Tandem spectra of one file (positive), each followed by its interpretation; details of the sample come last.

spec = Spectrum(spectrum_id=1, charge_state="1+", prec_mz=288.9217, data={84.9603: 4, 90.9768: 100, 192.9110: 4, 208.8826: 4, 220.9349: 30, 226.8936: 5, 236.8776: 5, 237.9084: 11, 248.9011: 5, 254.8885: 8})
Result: Likely inorganic or metal-containing ion. Elutes at 0.9 min.

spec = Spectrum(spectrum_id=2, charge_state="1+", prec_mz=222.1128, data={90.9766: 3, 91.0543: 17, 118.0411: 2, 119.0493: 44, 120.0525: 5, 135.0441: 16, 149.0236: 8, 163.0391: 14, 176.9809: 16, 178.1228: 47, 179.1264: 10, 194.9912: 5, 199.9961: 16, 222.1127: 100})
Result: Best ion formula, uncertain: C12H16NO3+. Elutes at 1.0 min.
Fragment ions: 91.0543 C7H7+; 119.0493 C8H7O+; 135.0441 C8H7O2+ (C4H9NO lost); 149.0236 C8H5O3+ (C4H11N lost); 163.0391 C9H7O3+ (C3H9N lost); 178.1228 C11H16NO+ (CO2 lost); 222.1127 precursor

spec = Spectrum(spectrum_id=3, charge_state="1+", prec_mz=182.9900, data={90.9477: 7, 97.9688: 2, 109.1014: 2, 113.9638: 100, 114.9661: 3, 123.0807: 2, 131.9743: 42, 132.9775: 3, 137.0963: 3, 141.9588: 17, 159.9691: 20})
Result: Likely inorganic or metal-containing ion. Elutes at 1.0 min.

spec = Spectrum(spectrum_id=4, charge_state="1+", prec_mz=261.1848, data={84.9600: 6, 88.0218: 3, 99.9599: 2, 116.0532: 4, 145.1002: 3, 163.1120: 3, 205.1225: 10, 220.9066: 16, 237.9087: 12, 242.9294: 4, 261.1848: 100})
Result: Best ion formula, uncertain: C17H25O2+. This scan alone may not settle the call. Elutes at 0.9 min.

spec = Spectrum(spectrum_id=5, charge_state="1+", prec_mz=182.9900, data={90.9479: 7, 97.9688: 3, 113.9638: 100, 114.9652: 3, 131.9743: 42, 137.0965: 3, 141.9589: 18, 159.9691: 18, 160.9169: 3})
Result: Likely inorganic or metal-containing ion. Elutes at 1.1 min.

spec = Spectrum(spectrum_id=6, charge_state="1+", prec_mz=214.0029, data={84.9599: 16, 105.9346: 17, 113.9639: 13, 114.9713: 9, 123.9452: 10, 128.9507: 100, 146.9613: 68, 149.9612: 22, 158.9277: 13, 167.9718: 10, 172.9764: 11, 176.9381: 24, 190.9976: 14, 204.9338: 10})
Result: Likely inorganic or metal-containing ion. Elutes at 0.9 min.

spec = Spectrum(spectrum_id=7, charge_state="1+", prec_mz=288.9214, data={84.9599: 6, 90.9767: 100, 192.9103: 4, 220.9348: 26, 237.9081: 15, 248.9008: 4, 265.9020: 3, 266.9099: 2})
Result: Likely inorganic or metal-containing ion. Elutes at 1.0 min.

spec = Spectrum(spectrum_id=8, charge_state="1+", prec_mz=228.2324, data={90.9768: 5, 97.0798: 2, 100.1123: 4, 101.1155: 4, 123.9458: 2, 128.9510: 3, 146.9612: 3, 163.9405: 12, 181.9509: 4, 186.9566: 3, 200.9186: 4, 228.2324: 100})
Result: Likely inorganic or metal-containing ion. Elutes at 0.9 min.

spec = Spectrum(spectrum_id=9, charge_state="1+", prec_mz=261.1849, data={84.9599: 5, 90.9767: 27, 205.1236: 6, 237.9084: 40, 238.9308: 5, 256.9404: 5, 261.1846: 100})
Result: Likely inorganic or metal-containing ion. Elutes at 0.9 min.

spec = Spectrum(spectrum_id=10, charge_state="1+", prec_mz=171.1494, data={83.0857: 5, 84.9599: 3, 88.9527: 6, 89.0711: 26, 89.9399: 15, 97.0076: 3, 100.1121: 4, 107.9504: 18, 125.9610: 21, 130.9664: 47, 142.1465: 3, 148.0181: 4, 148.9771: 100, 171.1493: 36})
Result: Best ion formula, uncertain: C9H19N2O+. Some main peaks are unassigned, so the spectrum may be mixed. Elutes at 1.0 min.

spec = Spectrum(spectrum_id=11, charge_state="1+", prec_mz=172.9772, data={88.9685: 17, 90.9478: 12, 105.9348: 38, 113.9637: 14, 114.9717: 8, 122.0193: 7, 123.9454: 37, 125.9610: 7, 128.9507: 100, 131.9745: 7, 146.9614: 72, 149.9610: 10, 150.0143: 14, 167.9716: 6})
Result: Likely inorganic or metal-containing ion. Elutes at 0.9 min.

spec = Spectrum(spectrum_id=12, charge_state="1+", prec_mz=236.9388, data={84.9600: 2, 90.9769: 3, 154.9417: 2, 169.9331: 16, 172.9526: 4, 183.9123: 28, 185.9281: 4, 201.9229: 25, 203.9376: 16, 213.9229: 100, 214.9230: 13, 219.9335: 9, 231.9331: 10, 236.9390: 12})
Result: Likely inorganic or metal-containing ion. Elutes at 1.1 min.

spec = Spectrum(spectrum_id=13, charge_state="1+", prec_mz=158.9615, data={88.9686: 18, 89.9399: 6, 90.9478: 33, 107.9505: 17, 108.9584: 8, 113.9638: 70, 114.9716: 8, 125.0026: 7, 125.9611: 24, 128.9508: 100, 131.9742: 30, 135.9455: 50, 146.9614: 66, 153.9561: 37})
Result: Likely inorganic or metal-containing ion. Elutes at 0.9 min.

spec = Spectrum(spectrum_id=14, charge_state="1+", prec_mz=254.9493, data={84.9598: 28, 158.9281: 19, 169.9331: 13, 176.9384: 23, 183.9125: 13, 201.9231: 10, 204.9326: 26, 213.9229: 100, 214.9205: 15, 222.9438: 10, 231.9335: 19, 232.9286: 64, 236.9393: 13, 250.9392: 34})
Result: Likely inorganic or metal-containing ion. Elutes at 1.1 min.

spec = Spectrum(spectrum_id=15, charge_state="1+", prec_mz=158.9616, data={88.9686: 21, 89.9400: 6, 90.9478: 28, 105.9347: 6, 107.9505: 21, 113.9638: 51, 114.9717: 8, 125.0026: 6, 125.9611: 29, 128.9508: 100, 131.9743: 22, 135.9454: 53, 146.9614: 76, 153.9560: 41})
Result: Likely inorganic or metal-containing ion. Elutes at 1.0 min.

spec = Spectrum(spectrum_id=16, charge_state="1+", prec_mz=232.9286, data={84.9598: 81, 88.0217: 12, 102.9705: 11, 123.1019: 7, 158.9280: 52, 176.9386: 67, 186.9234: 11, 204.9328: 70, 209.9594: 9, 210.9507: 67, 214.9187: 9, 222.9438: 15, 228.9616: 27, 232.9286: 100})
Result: Likely inorganic or metal-containing ion. Elutes at 1.0 min.

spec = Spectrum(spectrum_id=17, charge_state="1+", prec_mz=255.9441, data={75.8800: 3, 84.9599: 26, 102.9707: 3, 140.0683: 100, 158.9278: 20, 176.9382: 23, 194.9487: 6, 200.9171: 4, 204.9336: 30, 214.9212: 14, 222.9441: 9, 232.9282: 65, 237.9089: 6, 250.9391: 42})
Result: Likely inorganic or metal-containing ion. Elutes at 0.9 min.

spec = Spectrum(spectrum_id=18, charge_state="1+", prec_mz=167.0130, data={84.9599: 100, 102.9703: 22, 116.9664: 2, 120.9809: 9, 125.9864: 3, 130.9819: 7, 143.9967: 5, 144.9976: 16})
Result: Likely inorganic or metal-containing ion. Elutes at 1.0 min.

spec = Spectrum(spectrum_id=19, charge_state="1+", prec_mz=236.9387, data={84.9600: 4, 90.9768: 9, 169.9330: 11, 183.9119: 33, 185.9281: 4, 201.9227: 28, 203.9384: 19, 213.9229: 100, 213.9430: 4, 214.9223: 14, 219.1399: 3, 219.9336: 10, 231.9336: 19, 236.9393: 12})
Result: Likely inorganic or metal-containing ion. Elutes at 1.0 min.

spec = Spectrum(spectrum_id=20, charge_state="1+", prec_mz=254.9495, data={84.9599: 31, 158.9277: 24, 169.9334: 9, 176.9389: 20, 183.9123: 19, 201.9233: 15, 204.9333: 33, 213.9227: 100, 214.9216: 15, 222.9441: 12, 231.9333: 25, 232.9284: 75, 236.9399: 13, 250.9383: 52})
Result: Likely inorganic or metal-containing ion. Elutes at 1.0 min.

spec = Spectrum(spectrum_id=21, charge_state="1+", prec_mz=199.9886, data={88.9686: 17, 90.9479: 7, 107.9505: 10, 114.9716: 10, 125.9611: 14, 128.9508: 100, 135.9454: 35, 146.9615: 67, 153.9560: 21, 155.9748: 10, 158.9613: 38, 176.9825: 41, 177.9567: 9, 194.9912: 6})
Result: Likely inorganic or metal-containing ion. Elutes at 0.9 min.

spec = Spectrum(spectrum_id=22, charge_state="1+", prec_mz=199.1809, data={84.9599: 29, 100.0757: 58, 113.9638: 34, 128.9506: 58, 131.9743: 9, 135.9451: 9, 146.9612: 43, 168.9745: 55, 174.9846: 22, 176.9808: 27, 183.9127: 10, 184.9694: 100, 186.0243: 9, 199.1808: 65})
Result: Best ion formula, uncertain: C11H23N2O+. This spectrum alone may not be enough to confirm it. Some main peaks are unassigned, so the spectrum may be mixed. Elutes at 0.8 min.

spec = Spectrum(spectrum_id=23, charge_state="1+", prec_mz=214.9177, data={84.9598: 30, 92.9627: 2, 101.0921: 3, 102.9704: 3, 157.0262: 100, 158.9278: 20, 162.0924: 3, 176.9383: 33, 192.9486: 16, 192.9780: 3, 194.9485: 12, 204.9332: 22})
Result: Likely inorganic or metal-containing ion. Elutes at 1.1 min.

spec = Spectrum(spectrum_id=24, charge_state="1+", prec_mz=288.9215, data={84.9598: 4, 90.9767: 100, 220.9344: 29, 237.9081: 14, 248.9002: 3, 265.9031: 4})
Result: Likely inorganic or metal-containing ion. Elutes at 1.0 min.

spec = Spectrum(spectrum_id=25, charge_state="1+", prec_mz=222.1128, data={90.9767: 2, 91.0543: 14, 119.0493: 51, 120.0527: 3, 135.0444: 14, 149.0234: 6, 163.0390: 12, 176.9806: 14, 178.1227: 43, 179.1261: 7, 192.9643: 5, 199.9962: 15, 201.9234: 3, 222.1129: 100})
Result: Best ion formula, uncertain: C12H16NO3+. Elutes at 1.0 min.
Fragment ions: 91.0543 C7H7+; 119.0493 C8H7O+; 135.0444 C8H7O2+ (C4H9NO lost); 149.0234 C8H5O3+ (C4H11N lost); 163.0390 C9H7O3+ (C3H9N lost); 178.1227 C11H16NO+ (CO2 lost); 222.1129 precursor

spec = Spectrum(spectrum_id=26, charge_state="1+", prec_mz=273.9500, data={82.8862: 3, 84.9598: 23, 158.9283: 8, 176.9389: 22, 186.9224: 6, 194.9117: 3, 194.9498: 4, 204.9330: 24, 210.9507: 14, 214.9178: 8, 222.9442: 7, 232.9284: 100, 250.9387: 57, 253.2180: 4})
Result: Likely inorganic or metal-containing ion. Elutes at 1.0 min.

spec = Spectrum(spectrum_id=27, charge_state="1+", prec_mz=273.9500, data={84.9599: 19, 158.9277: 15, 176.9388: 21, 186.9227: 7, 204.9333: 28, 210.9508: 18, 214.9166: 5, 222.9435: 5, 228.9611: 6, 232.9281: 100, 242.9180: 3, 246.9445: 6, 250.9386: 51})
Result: Likely inorganic or metal-containing ion. Elutes at 1.1 min.

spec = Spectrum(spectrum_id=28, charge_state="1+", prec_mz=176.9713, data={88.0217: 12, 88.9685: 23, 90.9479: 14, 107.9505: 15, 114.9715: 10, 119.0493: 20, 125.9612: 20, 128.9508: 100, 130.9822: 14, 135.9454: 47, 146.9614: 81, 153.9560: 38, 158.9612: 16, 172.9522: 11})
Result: Likely inorganic or metal-containing ion. Elutes at 0.9 min.

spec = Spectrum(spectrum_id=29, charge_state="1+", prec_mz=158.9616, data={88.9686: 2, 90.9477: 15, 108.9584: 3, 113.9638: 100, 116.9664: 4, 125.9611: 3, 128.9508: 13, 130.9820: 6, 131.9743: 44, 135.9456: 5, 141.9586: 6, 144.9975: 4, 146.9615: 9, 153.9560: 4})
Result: Likely inorganic or metal-containing ion. Elutes at 0.9 min.

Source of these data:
Instrument: Q Exactive
Study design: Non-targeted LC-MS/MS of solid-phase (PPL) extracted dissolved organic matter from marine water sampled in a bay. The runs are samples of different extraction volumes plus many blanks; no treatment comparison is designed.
Run type: blank
Dataset: Marine DOM Hawaii K-Bay Survey
